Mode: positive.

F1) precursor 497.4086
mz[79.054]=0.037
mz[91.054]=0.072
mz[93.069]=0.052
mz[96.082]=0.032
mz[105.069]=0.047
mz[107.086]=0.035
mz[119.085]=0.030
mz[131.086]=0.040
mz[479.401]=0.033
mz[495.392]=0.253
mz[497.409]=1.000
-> Ranked ion formulas (unconfirmed): C32H53N2O2+ 0.89. If right, neutral C32H52N2O2, [M+H]+. Assuming C32H53N2O2+: fragments: 479.401 C32H51N2O+, 119.085 C9H11+, 107.086 C8H11+, 105.069 C8H9+, 93.069 C7H9+, 91.054 C7H7+, 79.054 C6H7+. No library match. RT 7.3 min.

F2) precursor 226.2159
mz[67.055]=0.055 "C5H7+ (loss of C9H21NO)"
mz[70.065]=0.073 "C4H8N+ (loss of C10H20O)"
mz[79.054]=0.098 "C6H7+ (loss of C8H21NO)"
mz[81.070]=0.118 "C6H9+ (loss of C8H19NO)"
mz[91.054]=0.134 "C7H7+ (loss of C7H21NO)"
mz[93.070]=0.082 "C7H9+ (loss of C7H19NO)"
mz[95.086]=0.118 "C7H11+ (loss of C7H17NO)"
mz[105.070]=0.080 "C8H9+ (loss of C6H19NO)"
mz[107.086]=0.051 "C8H11+ (loss of C6H17NO)"
mz[109.101]=0.048 "C8H13+ (loss of C6H15NO)"
mz[207.197]=0.116
mz[208.205]=1.000 "C14H26N+ (loss of H2O)"
mz[219.198]=0.156
mz[220.205]=0.327
-> Ion C14H28NO+, likely [M+H]+ of C14H27NO; structure open. (p = 0.72). RT 7.4 min.

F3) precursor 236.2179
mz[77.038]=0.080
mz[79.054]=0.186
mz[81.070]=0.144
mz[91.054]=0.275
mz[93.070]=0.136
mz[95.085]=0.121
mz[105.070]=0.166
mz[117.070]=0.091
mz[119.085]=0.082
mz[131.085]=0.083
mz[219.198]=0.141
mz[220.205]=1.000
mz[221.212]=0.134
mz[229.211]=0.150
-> No formula scored well. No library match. RT 7.5 min.

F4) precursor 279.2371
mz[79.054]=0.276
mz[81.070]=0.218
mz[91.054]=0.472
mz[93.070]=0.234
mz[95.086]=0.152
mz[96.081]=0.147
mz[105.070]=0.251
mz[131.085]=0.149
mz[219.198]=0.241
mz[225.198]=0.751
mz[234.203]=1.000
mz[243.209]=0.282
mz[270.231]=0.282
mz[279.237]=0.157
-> By mass alone: 79.054 C6H7+. No formula scored well. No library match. RT 7.6 min.

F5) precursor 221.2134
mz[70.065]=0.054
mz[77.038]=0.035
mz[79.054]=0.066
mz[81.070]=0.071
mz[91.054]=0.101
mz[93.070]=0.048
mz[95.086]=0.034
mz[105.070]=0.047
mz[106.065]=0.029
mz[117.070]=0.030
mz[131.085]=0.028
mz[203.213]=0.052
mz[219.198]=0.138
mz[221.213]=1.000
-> No formula scored well. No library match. RT 7.6 min.

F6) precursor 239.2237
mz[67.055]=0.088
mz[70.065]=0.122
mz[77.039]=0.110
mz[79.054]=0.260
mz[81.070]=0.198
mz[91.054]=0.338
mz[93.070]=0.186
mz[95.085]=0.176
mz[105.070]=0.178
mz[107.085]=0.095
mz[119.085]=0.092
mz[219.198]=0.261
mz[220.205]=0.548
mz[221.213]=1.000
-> Neutral losses: H2O to 221.213. By mass alone: 70.065 C4H8N+. No formula scored well. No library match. RT 7.6 min.

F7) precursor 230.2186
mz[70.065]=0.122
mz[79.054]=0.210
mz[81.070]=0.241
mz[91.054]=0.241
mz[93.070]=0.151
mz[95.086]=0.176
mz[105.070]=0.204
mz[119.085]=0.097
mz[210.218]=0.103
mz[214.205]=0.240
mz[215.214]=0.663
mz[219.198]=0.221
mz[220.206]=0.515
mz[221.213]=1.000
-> No formula scored well. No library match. RT 7.6 min.

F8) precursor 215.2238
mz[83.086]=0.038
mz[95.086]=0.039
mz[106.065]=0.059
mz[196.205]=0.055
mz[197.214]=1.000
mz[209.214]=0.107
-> Neutral losses: H2O to 197.214. No formula scored well. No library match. RT 7.7 min.

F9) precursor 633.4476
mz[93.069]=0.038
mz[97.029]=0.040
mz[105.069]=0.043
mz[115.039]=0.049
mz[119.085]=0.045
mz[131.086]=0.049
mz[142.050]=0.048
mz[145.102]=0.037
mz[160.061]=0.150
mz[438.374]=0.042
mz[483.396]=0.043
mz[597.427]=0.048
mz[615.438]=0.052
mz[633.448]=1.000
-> Neutral losses: H2O to 615.438, 2 H2O to 597.427. Ranked ion formulas (unconfirmed): C36H61N2O7+ 0.62. If right, neutral C36H60N2O7, [M+H]+. Assuming C36H61N2O7+: assigned ions: 615.438 C36H59N2O6+, 597.427 C36H57N2O5+, 483.396 C31H51N2O2+, 438.374 C30H48NO+, 160.061 C6H10NO4+, 142.050 C6H8NO3+, 119.085 C9H11+, 115.039 C5H7O3+, 105.069 C8H9+, 97.029 C5H5O2+, 93.069 C7H9+. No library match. RT 8.0 min.

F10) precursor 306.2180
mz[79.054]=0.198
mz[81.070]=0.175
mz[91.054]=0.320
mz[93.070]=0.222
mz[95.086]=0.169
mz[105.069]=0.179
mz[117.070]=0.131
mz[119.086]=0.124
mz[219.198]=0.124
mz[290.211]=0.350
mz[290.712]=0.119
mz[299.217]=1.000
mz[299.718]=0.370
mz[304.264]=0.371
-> By mass alone: 119.086 C9H11+, 117.070 C9H9+, 105.069 C8H9+, 95.086 C7H11+, 93.070 C7H9+, 91.054 C7H7+, 81.070 C6H9+, 79.054 C6H7+. Possible markers: 91.054 (benzyl or tropylium). No formula scored well. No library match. RT 8.1 min.

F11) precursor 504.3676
mz[79.054]=0.151 "C6H7+"
mz[81.070]=0.154 "C6H9+"
mz[91.054]=0.226 "C7H7+"
mz[93.070]=0.167 "C7H9+"
mz[105.070]=0.211 "C8H9+"
mz[117.070]=0.134 "C9H9+"
mz[119.086]=0.128 "C9H11+"
mz[131.086]=0.157
mz[382.311]=0.161 "C26H40NO+ (loss of C4H10O4)"
mz[400.321]=0.524 "C26H42NO2+ (loss of C4H8O3)"
mz[401.325]=0.144
mz[483.395]=0.127
mz[501.405]=1.000
mz[502.408]=0.623
-> The ion is C30H50NO5+. (p = 0.99). RT 8.2 min.

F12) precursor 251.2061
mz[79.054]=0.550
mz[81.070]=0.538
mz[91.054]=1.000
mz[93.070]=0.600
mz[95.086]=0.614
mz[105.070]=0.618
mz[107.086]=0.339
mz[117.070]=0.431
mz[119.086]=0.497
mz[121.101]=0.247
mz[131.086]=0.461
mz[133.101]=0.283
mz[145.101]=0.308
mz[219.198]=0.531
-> Ranked ion formulas (unconfirmed): C10H27N4O3+ 0.38. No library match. RT 8.3 min.

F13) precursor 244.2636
mz[81.070]=0.045 "C6H9+ (loss of C9H25NO)"
mz[83.086]=0.039
mz[91.054]=0.067
mz[92.049]=0.036
mz[93.058]=0.044
mz[105.071]=0.046
mz[106.066]=0.063
mz[130.065]=0.036
mz[132.081]=0.055
mz[224.237]=0.040
mz[226.253]=1.000 "C15H32N+ (loss of H2O)"
mz[227.256]=0.159
mz[230.191]=0.056
mz[244.263]=0.282 "precursor"
-> Tentatively the lipid SPB 15:0;O (C15H33NO, [M+H]+). (p = 0.55). RT 8.3 min.

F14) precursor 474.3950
mz[79.054]=0.077 "C6H7+"
mz[81.070]=0.075 "C6H9+"
mz[91.054]=0.168 "C7H7+"
mz[93.070]=0.095 "C7H9+"
mz[95.085]=0.070 "C7H11+"
mz[105.070]=0.121 "C8H9+"
mz[117.070]=0.088 "C9H9+"
mz[119.085]=0.085 "C9H11+"
mz[131.084]=0.070
mz[145.101]=0.065
mz[453.878]=0.114
mz[454.375]=0.094
mz[456.384]=0.065 "C30H50NO2+ (loss of H2O)"
mz[474.394]=1.000 "precursor"
-> Ion C30H52NO3+, likely [M+H]+ of C30H51NO3; structure open. (p = 0.77). RT 8.4 min.

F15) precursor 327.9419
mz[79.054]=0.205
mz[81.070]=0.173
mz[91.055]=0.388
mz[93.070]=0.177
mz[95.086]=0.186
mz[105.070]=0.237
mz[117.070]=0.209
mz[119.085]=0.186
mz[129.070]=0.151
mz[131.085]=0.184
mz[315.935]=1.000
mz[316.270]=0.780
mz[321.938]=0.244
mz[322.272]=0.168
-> By mass alone: 119.085 C9H11+, 117.070 C9H9+, 105.070 C8H9+, 95.086 C7H11+, 93.070 C7H9+, 91.055 C7H7+, 81.070 C6H9+, 79.054 C6H7+. Possible markers: 91.055 (benzyl or tropylium). No formula scored well. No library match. RT 8.5 min.

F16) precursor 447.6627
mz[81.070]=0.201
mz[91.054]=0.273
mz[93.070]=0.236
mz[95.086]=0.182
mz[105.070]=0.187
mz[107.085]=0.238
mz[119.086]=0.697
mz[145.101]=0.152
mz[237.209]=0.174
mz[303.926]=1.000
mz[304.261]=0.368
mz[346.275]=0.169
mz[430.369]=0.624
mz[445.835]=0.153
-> By mass alone: 119.086 C9H11+, 107.085 C8H11+, 105.070 C8H9+, 95.086 C7H11+, 93.070 C7H9+, 91.054 C7H7+, 81.070 C6H9+. Possible markers: 91.054 (benzyl or tropylium). No formula scored well. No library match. RT 8.6 min.

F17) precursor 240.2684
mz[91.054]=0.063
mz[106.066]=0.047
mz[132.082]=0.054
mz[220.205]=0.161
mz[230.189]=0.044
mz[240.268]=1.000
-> Best ion formula, uncertain: C16H34N+. Possibly formed in the source. RT 8.7 min.

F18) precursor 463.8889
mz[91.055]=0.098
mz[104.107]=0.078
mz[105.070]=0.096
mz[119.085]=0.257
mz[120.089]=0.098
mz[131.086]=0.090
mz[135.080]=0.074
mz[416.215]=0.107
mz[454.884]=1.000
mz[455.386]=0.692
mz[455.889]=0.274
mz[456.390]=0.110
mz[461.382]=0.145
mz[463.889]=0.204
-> By mass alone: 119.085 C9H11+, 105.070 C8H9+, 104.107 C5H14NO+, 91.055 C7H7+. No formula scored well. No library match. RT 8.7 min.

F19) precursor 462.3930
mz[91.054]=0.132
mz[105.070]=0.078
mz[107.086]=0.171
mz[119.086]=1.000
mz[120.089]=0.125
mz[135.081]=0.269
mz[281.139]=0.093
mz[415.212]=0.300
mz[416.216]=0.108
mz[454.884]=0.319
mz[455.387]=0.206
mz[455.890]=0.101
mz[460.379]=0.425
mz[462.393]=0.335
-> By mass alone: 119.086 C9H11+, 107.086 C8H11+, 105.070 C8H9+, 91.054 C7H7+. No formula scored well. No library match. RT 8.9 min.

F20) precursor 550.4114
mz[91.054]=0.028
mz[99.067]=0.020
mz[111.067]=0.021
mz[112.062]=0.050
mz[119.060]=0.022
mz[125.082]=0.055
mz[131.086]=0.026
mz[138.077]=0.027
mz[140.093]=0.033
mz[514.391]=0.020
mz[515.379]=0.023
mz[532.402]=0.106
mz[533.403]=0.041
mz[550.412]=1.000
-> Neutral losses: H2O to 532.402, 2 H2O to 514.391. By mass alone: 91.054 C7H7+. Possible markers: 91.054 (benzyl or tropylium). No formula scored well. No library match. RT 9.0 min.

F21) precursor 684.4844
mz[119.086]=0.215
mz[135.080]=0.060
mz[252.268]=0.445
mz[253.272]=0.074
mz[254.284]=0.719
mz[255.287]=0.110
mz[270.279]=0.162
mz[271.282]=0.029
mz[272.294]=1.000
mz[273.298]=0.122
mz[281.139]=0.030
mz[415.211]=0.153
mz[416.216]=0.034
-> By mass alone: 119.086 C9H11+. Ranked ion formulas (unconfirmed): C41H66NO7+ 0.22; C34H71NO10P+ 0.09. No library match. RT 9.1 min.

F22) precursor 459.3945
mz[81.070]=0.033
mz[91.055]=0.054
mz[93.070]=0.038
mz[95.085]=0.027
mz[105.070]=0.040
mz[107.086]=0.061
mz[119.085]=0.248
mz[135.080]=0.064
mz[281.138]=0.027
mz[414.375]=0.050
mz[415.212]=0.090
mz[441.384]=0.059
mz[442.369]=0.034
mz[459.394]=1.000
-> Neutral losses: NH3 to 442.369, H2O to 441.384, CH3NO to 414.375. By mass alone: 119.085 C9H11+, 107.086 C8H11+, 105.070 C8H9+, 95.085 C7H11+, 93.070 C7H9+, 91.055 C7H7+, 81.070 C6H9+. Possible markers: 91.055 (benzyl or tropylium). No formula scored well. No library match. RT 9.1 min.

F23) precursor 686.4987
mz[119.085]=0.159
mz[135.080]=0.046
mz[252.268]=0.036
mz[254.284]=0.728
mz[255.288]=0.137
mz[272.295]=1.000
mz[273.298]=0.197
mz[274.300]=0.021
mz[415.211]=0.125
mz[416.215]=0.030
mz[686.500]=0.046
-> By mass alone: 119.085 C9H11+. Ranked ion formulas (unconfirmed): C41H68NO7+ 0.43. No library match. RT 9.1 min.

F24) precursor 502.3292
mz[81.070]=0.170 "C6H9+"
mz[91.054]=0.140 "C7H7+"
mz[95.086]=0.141 "C7H11+"
mz[105.070]=0.318 "C8H9+"
mz[119.085]=0.129 "C9H11+"
mz[133.101]=0.151
mz[147.117]=0.132 "C11H15+"
mz[198.053]=0.213 "C5H13NO5P+"
mz[216.063]=0.276 "C5H15NO6P+"
mz[226.047]=0.688 "C6H13NO6P+"
mz[287.273]=0.456 "C21H35+"
mz[288.276]=0.098
mz[348.326]=0.118 "C23H42NO+ (loss of C3H7O5P)"
mz[502.329]=1.000 "precursor"
-> Best ion formula, uncertain: C26H49NO6P+. Another ion of the same compound would help confirm this. (p = 0.68). RT 9.3 min.

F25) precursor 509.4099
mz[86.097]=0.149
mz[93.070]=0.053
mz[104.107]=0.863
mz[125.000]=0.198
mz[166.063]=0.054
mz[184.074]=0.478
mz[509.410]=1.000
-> By mass alone: 104.107 C5H14NO+, 93.070 C7H9+, 86.097 C5H12N+. Possible markers: 104.107 (choline). No formula scored well. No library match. RT 9.5 min.

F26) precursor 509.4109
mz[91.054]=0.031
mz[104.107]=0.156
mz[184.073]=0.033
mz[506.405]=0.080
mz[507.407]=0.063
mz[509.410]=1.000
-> By mass alone: 104.107 C5H14NO+, 91.054 C7H7+. Possible markers: 104.107 (choline), 91.054 (benzyl or tropylium). No formula scored well. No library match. RT 10.0 min.

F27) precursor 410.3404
mz[79.055]=0.051 "C6H7+"
mz[91.054]=0.107 "C7H7+"
mz[93.070]=0.073 "C7H9+"
mz[95.086]=0.042 "C7H11+"
mz[96.081]=0.030 "C6H10N+"
mz[105.070]=0.062 "C8H9+"
mz[107.086]=0.036 "C8H11+"
mz[117.070]=0.046 "C9H9+"
mz[119.085]=0.048 "C9H11+"
mz[131.086]=0.049
mz[145.101]=0.030
mz[410.342]=1.000 "precursor"
-> Best ion formula, uncertain: C28H44NO+. (p = 0.70). RT 10.5 min.

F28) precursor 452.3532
mz[79.055]=0.085 "C6H7+"
mz[81.070]=0.065 "C6H9+"
mz[91.054]=0.141 "C7H7+"
mz[93.070]=0.082 "C7H9+"
mz[95.086]=0.059 "C7H11+"
mz[105.070]=0.117 "C8H9+"
mz[107.086]=0.059 "C8H11+"
mz[117.069]=0.057 "C9H9+"
mz[119.086]=0.061 "C9H11+"
mz[133.102]=0.070
mz[237.209]=0.062
mz[436.357]=0.501
mz[437.360]=0.097
mz[452.352]=1.000 "precursor"
-> Best ion formula, uncertain: C30H46NO2+. (p = 0.76). RT 10.5 min.

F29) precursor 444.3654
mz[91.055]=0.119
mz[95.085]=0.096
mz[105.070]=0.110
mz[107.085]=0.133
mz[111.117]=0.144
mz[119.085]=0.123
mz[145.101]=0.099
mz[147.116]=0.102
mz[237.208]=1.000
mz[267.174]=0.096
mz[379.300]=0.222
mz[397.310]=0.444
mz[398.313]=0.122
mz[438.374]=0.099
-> By mass alone: 119.085 C9H11+, 111.117 C8H15+, 107.085 C8H11+, 105.070 C8H9+, 95.085 C7H11+, 91.055 C7H7+. No formula scored well. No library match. RT 10.6 min.

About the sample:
Species: Leucetta (sponge)
This injection: method: C18 reversed phase, positive ESI, Bruker ImpactII Qq-TOF; extract: dichloromethane-methanol (1:1); material: frozen sponge tissue; setting: Solomon Islands
Title: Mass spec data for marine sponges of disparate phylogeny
